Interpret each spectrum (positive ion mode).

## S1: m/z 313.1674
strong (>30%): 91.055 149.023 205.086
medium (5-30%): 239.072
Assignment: Small ions: 91.055 C7H7+. Often a marker: 91.055 (benzyl or tropylium); isomers are possible. Formula candidates: C15H26N2O3P+ (score 0.46, explains 92%). Elutes at 63 s.

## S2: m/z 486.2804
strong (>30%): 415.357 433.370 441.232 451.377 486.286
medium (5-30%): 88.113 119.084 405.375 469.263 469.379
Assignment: Small ions: 88.113 C5H14N+. Elutes at 67 s.

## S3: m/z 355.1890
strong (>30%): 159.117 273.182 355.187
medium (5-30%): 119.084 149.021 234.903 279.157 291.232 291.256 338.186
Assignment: Small ions: 159.117 C12H15+. Formula candidates: C20H28NaO4+ (score 0.11, explains 59%). Elutes at 91 s.

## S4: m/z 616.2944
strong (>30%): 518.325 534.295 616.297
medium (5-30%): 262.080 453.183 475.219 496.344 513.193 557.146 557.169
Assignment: Formula candidates: C33H46NO8S+ (score 0.11, explains 81%). Elutes at 97 s.

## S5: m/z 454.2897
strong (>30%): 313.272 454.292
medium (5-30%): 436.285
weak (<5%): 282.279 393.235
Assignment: Tentatively the lipid LPE 16:0 (C21H44NO7P, [M+H]+). Estimated probability 0.61. Elutes at 101 s.
Peak formulas, by exact mass: 282.279 = C18H36NO+ | 313.272 = C19H37O3+ | 436.285 = C21H43NO6P+ | 454.292 = C21H45NO7P+ (precursor)

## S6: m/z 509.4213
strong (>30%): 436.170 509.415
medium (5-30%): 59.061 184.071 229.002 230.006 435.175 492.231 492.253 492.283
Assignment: Small ions: 59.061 C2H7N2+. Elutes at 104 s.

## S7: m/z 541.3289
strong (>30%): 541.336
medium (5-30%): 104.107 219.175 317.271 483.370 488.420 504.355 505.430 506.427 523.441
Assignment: Small ions: 104.107 C5H14NO+. Often a marker: 104.107 (choline); isomers are possible. Elutes at 117 s.

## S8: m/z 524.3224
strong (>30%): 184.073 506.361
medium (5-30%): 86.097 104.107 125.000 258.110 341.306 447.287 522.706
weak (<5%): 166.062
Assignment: Small ions: 104.107 C5H14NO+, 86.097 C5H12N+. Often a marker: 104.107 (choline); isomers are possible. Elutes at 146 s.

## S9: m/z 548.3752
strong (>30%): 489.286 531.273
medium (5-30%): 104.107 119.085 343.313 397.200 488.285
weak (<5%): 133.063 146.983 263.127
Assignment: Small ions: 119.085 C9H11+, 104.107 C5H14NO+. Elutes at 149 s.

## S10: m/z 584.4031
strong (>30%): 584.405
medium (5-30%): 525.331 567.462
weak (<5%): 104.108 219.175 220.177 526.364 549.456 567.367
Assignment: Ion formula probably C30H60NNaO6P+. Another ion of the same compound would help confirm this. Estimated probability 0.70. Elutes at 198 s.
Peak formulas, by exact mass: 104.108 = C5H14NO+ | 219.175 = C15H23O+ | 525.331 = C27H51NaO6P+ | 584.405 = C30H60NNaO6P+ (precursor)

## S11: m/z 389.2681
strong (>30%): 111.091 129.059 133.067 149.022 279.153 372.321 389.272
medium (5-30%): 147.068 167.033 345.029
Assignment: Unknown. Elutes at 225 s.

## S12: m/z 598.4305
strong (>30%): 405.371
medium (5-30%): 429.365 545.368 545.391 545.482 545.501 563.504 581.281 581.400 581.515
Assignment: Ion C33H60NO8+, likely [M+NH4]+ of C33H56O8; structure open. A better scan would help confirm this. Estimated probability 0.85. Elutes at 234 s.
Peak formulas, by exact mass: 405.371 = C27H49O2+
Possible structures for C33H56O8 [M+NH4]+ (probability): 0.17 CCCCCCCCCCCCCCCCCCCCCc1cc(O)cc(OC2OC(C(=O)O)C(O)C(O)C2O)c1 (in silico) | 0.83 none of these

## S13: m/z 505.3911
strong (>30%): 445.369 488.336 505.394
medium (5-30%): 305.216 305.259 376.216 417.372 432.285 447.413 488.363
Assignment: Mass differences fit NH3 to 488.363, C2H4O2 to 445.369. Elutes at 300 s.

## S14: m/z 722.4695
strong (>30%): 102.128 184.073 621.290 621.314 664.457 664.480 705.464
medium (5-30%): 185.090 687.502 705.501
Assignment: Small ions: 102.128 C6H16N+. Elutes at 328 s.

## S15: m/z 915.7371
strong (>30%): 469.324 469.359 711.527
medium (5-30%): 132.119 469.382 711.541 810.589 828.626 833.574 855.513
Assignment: Ion formula probably C58H100NaO6+. A better scan would help confirm this. Elutes at 334 s.

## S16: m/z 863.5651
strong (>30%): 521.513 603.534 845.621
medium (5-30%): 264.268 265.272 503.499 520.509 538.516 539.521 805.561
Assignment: Ion formula probably C45H84O13P+. Elutes at 353 s.

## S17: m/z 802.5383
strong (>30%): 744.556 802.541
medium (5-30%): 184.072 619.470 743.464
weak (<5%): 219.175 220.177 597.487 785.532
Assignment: Ion formula probably C46H77NO8P+. Elutes at 366 s.

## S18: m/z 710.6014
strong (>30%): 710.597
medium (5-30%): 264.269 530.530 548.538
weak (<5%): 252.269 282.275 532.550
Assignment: Formula candidates: C46H81NO2P+ (score 0.16, explains 80%). Elutes at 410 s.

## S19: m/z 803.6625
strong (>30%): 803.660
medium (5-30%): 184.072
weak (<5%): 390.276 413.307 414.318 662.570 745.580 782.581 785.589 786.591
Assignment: Ion formula probably C45H92N2O7P+. Estimated probability 0.61. Elutes at 426 s.
Peak formulas, by exact mass: 184.072 = C5H15NO4P+ | 414.318 = C30H40N+ | 745.580 = C41H82N2O7P+ | 803.660 = C45H92N2O7P+ (precursor)

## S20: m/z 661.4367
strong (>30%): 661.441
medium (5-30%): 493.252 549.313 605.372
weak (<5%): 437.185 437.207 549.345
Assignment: Mass differences fit C4H8 to 605.372. Formula candidates: C31H65O14+ (score 0.09, explains 87%). Elutes at 428 s.

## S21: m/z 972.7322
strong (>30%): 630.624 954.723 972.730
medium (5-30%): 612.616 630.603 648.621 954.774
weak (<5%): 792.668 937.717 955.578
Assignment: Likely the lipid Hex2Cer 42:2;O2 (C54H101NO13, [M+H]+). A better scan would help confirm this. Estimated probability 0.71. Elutes at 464 s.
Peak formulas, by exact mass: 630.603 = C38H80NO5+ | 792.668 = C48H90NO7+ | 954.723 = C54H100NO12+ | 972.730 = C54H102NO13+ (precursor)

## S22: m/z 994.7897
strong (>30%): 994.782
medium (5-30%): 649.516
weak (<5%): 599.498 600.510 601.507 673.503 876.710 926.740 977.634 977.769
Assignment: Ion formula probably C65H104NO6+. Elutes at 604 s.
Peak formulas, by exact mass: 601.507 = C38H67NO4+• | 649.516 = C43H69O4+ | 673.503 = C44H67NO4+• | 876.710 = C56H94NO6+ | 926.740 = C64H96NO3+ | 994.782 = C65H104NO6+ (precursor)

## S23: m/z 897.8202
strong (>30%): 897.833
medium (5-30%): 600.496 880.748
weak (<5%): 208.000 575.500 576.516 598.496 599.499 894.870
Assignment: Ion formula probably C57H110NaO5+. Another ion of the same compound would help confirm this. Elutes at 691 s.

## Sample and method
Run type: pooled QC
Project: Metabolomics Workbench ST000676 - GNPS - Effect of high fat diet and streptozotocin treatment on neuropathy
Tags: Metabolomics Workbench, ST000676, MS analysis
